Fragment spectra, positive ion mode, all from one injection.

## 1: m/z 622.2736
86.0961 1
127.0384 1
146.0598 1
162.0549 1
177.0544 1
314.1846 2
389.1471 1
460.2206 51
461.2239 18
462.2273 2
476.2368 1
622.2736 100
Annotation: Ion C31H41N3NaO9+, likely [M+Na]+ of C31H41N3O9; structure open. Elutes at 2.1 min.
Peak assignments: 622.2736 precursor | 460.2206 C25H31N3NaO4+
Possible structures for C31H41N3O9 [M+Na]+ (probability): 0.09 O=C1CC(c2ccc(OC3OC(CO)C(O)C(O)C3O)cc2)NCCCCN(C(=O)C=Cc2ccc(O)cc2)CCCN1 (in silico) | 0.09 NCCCNCCCC(C(=O)C=Cc1ccc(O)cc1)N(C(=O)C=Cc1ccc(O)cc1)C1OC(CO)C(O)C(O)C1O | 0.03 O=C(C=Cc1ccc(O)cc1)NCCCCNCCCNC(=O)C=Cc1ccc(OC2OC(CO)C(O)C(O)C2O)cc1 (in silico) | 0.03 O=C(C=Cc1ccc(OC2OC(CO)C(O)C(O)C2O)cc1)NCCCCNCCCNC(=O)C=Cc1ccc(O)cc1 (in silico) | 0.76 other

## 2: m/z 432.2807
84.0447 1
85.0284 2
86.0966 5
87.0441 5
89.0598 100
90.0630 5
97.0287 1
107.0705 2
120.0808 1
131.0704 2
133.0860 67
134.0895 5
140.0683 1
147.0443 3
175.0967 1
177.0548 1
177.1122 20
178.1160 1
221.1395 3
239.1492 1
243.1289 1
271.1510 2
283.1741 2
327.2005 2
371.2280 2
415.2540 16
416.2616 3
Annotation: Likely Nonaethylene glycol, OCCOCCOCCOCCOCCOCCOCCOCCOCCO (C18H38O10, [M+NH4]+). Class: Organooxygen compounds. Elutes at 2.1 min.
Peak assignments: 415.2540 C18H39O10+ | 177.1122 C8H17O4+ (piece *CCOCCOCCOCCO) | 133.0860 C6H13O3+ (piece *CCOCCOCCO) | 89.0598 C4H9O2+ (piece *CCOCCO) | 87.0441 C4H7O2+
Possible structures for C18H38O10 [M+NH4]+ (probability): 0.87 Nonaethylene glycol, OCCOCCOCCOCCOCCOCCOCCOCCOCCO | 0.13 other

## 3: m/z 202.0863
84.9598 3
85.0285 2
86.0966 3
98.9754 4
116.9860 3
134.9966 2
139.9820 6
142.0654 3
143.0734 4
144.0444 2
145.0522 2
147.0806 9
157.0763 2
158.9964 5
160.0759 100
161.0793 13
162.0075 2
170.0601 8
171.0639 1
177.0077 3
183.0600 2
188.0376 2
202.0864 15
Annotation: Best ion formula, uncertain: C12H12NO2+. Elutes at 2.1 min.
Peak assignments: 202.0864 precursor | 170.0601 C11H8NO+ | 160.0759 C10H10NO+ | 147.0806 C10H11O+
Possible structures for C12H13NO3 [M+H-H2O]+ (probability): 0.16 methyl 3-hydroxy-3-(1H-indol-3-yl)propanoate, COC(=O)CC(O)c1c[nH]c2ccccc12 | 0.84 other

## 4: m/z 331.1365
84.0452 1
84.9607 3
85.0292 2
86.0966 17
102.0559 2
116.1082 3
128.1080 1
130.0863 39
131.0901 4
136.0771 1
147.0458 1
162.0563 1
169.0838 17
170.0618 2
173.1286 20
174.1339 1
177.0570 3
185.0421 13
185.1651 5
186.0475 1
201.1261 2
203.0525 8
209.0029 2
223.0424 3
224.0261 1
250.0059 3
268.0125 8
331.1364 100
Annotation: Precursor loses C6H10O5 to 169.0838. Small ions: 173.1286 C8H17N2O2+, 130.0863 C6H12NO2+, 86.0966 C5H12N+, 85.0292 C4H5O2+. Elutes at 2.1 min.

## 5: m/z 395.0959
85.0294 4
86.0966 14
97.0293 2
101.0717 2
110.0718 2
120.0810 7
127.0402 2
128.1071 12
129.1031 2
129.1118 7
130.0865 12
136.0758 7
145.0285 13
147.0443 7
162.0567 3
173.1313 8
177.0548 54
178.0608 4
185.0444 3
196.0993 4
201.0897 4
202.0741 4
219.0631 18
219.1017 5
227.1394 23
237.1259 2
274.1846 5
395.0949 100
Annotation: Ranked ion formulas (unconfirmed): C12H20N4O9P+ (score 0.31, explains 84%). Precursor loses C6H8O6 to 219.0631. Small ions: 136.0758 C8H10NO+, 130.0865 C6H12NO2+, 128.1071 C7H14NO+, 120.0810 C8H10N+, 86.0966 C5H12N+. Elutes at 2.1 min.

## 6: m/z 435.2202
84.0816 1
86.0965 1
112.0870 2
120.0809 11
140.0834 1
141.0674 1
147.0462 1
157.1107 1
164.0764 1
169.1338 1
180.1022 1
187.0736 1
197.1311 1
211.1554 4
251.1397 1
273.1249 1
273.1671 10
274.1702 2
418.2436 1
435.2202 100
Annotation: Precursor loses C6H10O5 to 273.1671. Small ions: 169.1338 C9H17N2O+, 120.0809 C8H10N+, 86.0965 C5H12N+, 84.0816 C5H10N+. Elutes at 2.1 min.

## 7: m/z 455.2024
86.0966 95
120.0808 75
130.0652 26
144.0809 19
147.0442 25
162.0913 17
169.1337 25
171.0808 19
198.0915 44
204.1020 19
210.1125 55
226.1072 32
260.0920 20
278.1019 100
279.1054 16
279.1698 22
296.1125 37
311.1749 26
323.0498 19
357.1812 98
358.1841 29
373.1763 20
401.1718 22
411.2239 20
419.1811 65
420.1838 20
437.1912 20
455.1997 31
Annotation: Ion C21H31N2O9+, likely [M+H]+ of C21H30N2O9; structure open. Elutes at 2.1 min.
Peak assignments: 455.1997 precursor | 437.1912 C21H29N2O8+ | 419.1811 C21H27N2O7+ | 401.1718 C21H25N2O6+ | 373.1763 C20H25N2O5+ | 357.1812 C20H25N2O4+ | 311.1749 C19H23N2O2+ | 296.1125 C14H18NO6+ | 279.1698 C15H23N2O3+ | 278.1019 C14H16NO5+ | 260.0920 C14H14NO4+ | 226.1072 C11H16NO4+ | 210.1125 C11H16NO3+ | 204.1020 C12H14NO2+ | 198.0915 C13H12NO+ | 171.0808 C12H11O+ | 169.1337 C9H17N2O+ | 162.0913 C10H12NO+ | 147.0442 C9H7O2+ | 144.0809 C10H10N+ | 130.0652 C9H8N+ | 120.0808 C8H10N+ | 86.0966 C5H12N+

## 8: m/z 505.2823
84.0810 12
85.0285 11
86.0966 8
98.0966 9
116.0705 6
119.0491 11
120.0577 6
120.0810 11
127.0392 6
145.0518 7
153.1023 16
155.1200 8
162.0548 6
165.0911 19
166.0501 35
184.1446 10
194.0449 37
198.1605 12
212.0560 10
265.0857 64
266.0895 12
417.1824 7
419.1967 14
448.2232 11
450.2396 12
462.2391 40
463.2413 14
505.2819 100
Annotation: Best ion formula, uncertain: C29H37N4O4+. Elutes at 2.1 min.
Peak assignments: 505.2819 precursor | 462.2391 C27H32N3O4+ | 450.2396 C26H32N3O4+ | 448.2232 C26H30N3O4+ | 419.1967 C25H27N2O4+ | 417.1824 C25H25N2O4+ | 265.0857 C17H13O3+ | 198.1605 C10H20N3O+ | 194.0449 C9H8NO4+ | 184.1446 C9H18N3O+ | 166.0501 C8H8NO3+ | 165.0911 C10H13O2+ | 162.0548 C9H8NO2+ | 153.1023 C8H13N2O+ | 145.0518 C7H5N4+ | 127.0392 C6H7O3+ | 120.0810 C8H10N+ | 119.0491 C8H7O+ | 116.0705 C5H10NO2+ | 98.0966 C6H12N+ | 86.0966 C5H12N+ | 85.0285 C4H5O2+ | 84.0810 C5H10N+

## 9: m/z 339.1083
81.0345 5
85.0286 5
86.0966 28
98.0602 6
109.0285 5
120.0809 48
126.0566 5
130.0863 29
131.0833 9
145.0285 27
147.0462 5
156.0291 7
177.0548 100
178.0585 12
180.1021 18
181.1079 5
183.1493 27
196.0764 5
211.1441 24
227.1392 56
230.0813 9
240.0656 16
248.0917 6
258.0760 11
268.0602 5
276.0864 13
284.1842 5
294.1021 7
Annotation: Precursor loses C6H10O5 to 177.0548. Small ions: 130.0863 C6H12NO2+, 120.0809 C8H10N+, 109.0285 C6H5O2+, 98.0602 C5H8NO+, 86.0966 C5H12N+, 85.0286 C4H5O2+. Elutes at 2.1 min.

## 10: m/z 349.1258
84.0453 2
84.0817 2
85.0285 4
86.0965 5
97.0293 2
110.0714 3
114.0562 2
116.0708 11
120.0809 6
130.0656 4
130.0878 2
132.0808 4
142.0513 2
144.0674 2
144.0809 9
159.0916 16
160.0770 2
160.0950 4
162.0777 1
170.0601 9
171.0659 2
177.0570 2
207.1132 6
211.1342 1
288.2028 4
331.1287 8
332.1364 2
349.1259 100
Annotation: Ranked ion formulas (unconfirmed): C14H17N6O5+ (score 0.24, explains 79%). Small ions: 159.0916 C10H11N2+, 144.0809 C10H10N+, 132.0808 C9H10N+, 130.0656 C9H8N+, 120.0809 C8H10N+, 116.0708 C5H10NO2+, 86.0965 C5H12N+, 85.0285 C4H5O2+, 84.0453 C4H6NO+. Elutes at 2.2 min.

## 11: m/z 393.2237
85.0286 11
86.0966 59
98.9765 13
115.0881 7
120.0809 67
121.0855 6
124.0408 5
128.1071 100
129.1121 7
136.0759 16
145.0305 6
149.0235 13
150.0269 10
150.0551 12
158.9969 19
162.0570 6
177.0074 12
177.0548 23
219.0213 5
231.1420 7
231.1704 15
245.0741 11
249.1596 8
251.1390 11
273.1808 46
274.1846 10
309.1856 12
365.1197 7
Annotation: Ion C17H33N2O8+, likely [M+H]+ of C17H32N2O8; structure open. This scan alone may not settle the call. Elutes at 2.2 min.
Peak assignments: 273.1808 C13H25N2O4+ | 249.1596 C14H21N2O2+ | 231.1704 C11H23N2O3+ | 177.0548 C10H9O3+ | 150.0551 C8H8NO2+ | 149.0235 C8H5O3+ | 136.0759 C8H10NO+ | 128.1071 C7H14NO+ | 120.0809 C8H10N+ | 86.0966 C5H12N+ | 85.0286 C4H5O2+

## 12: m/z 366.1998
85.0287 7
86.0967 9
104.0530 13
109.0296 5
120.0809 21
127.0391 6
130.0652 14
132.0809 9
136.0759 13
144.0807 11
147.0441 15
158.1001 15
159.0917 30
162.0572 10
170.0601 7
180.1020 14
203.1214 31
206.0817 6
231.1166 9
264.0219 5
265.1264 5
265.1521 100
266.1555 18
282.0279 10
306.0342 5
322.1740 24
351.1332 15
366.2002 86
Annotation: Ion C16H29N3NaO5+, likely [M+Na]+ of C16H29N3O5; structure open. This ion alone may not settle the call. Elutes at 2.2 min.
Peak assignments: 366.2002 precursor | 322.1740 C14H25N3NaO4+ | 265.1521 C12H22N2NaO3+ | 180.1020 C10H14NO2+ | 170.0601 C11H8NO+ | 159.0917 C10H11N2+ | 147.0441 C9H7O2+ | 144.0807 C10H10N+ | 136.0759 C8H10NO+ | 132.0809 C9H10N+ | 130.0652 C9H8N+ | 127.0391 C6H7O3+ | 120.0809 C8H10N+ | 86.0967 C5H12N+ | 85.0287 C4H5O2+

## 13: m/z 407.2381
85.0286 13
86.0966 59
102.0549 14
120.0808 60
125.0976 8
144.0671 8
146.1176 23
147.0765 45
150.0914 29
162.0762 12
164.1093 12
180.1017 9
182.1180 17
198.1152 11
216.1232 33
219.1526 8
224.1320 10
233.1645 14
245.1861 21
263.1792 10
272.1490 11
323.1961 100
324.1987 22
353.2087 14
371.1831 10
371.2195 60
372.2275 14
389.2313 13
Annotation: Ranked ion formulas (unconfirmed): C18H35N2O8+ (score 0.63, explains 85%). If right, neutral C18H34N2O8, [M+H]+. If C18H35N2O8+: peaks explained: 371.2195 C18H31N2O6+, 353.2087 C18H29N2O5+, 323.1961 C17H27N2O4+, 272.1490 C13H22NO5+, 245.1861 C12H25N2O3+, 216.1232 C10H18NO4+, 182.1180 C10H16NO2+, 180.1017 C10H14NO2+, 162.0762 C6H12NO4+, 150.0914 C9H12NO+, 147.0765 C5H11N2O3+, 146.1176 C7H16NO2+, 120.0808 C8H10N+, 102.0549 C4H8NO2+, 86.0966 C5H12N+, 85.0286 C4H5O2+. Precursor loses C6H10O5 to 245.1861. Elutes at 2.2 min.

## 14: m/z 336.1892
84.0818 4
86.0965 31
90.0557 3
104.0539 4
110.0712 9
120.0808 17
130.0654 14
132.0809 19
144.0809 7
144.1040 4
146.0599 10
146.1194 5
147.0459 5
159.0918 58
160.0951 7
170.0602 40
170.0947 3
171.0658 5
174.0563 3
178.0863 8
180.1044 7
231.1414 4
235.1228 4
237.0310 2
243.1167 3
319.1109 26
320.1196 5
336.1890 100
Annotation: Ion C15H27N3NaO4+, likely [M+Na]+ of C15H27N3O4; structure open. This ion alone may not settle the call. Elutes at 2.2 min.
Peak assignments: 336.1890 precursor | 178.0863 C10H12NO2+ | 170.0947 C10H13NNa+ | 170.0602 C11H8NO+ | 159.0918 C10H11N2+ | 146.0599 C9H8NO+ | 144.0809 C10H10N+ | 132.0809 C9H10N+ | 130.0654 C9H8N+ | 120.0808 C8H10N+ | 110.0712 C5H8N3+ | 90.0557 C3H8NO2+ | 86.0965 C5H12N+ | 84.0818 C5H10N+

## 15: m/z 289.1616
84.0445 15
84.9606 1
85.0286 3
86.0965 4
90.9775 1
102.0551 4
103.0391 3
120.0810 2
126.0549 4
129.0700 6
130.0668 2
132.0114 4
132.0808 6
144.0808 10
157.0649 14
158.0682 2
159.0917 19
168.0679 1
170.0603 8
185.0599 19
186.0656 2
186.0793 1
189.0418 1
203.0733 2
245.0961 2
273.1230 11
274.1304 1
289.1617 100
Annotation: Small ions: 132.0808 C9H10N+, 129.0700 C10H9+, 86.0965 C5H12N+, 85.0286 C4H5O2+, 84.0445 C4H6NO+. Elutes at 2.2 min.

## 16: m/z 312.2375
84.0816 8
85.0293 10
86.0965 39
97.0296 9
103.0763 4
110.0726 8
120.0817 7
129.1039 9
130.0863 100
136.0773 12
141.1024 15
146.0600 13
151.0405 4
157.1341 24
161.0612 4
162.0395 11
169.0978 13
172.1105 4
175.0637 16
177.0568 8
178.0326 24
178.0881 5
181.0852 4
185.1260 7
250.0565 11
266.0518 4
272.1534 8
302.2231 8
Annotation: Small ions: 157.1341 C8H17N2O+, 86.0965 C5H12N+, 84.0816 C5H10N+. Elutes at 2.2 min.

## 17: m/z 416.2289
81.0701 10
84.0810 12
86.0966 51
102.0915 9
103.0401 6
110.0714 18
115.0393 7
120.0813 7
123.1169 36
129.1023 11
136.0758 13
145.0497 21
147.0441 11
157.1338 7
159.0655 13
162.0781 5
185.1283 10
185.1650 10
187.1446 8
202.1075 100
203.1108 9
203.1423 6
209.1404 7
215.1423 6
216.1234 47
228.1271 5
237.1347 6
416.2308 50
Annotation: Ranked ion formulas (unconfirmed): C21H30N5O4+ (score 0.27, explains 96%). Small ions: 157.1338 C8H17N2O+, 136.0758 C8H10NO+, 129.1023 C6H13N2O+, 123.1169 C9H15+, 120.0813 C8H10N+, 115.0393 C5H7O3+, 102.0915 C5H12NO+, 86.0966 C5H12N+, 84.0810 C5H10N+, 81.0701 C6H9+. Elutes at 2.2 min.

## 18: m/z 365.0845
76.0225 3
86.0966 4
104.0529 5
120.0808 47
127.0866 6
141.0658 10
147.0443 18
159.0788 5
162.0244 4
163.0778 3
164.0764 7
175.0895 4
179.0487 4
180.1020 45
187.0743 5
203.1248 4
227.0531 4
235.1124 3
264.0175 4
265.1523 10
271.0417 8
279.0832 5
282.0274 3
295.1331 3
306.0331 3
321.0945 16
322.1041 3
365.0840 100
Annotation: Precursor loses CO2 to 321.0945. Small ions: 141.0658 C6H9N2O2+, 127.0866 C6H11N2O+, 120.0808 C8H10N+, 86.0966 C5H12N+. Elutes at 2.2 min.

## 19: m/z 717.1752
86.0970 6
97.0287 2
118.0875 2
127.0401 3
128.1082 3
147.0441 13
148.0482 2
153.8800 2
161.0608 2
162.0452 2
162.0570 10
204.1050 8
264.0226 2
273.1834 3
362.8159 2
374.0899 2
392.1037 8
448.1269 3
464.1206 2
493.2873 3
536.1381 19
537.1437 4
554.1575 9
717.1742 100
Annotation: Small ions: 97.0287 C5H5O2+, 86.0970 C5H12N+. Elutes at 2.2 min.

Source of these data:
Organism: Zea mays with Bacillus subtilis
Mass spectrometer: Q-Exactive
Preparation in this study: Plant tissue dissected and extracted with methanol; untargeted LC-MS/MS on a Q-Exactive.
Extract: methanol
Material: corn plant tissue
Treatment: Bacillus subtilis inoculation
Study: Corn-Bacillus Interaction V
Repository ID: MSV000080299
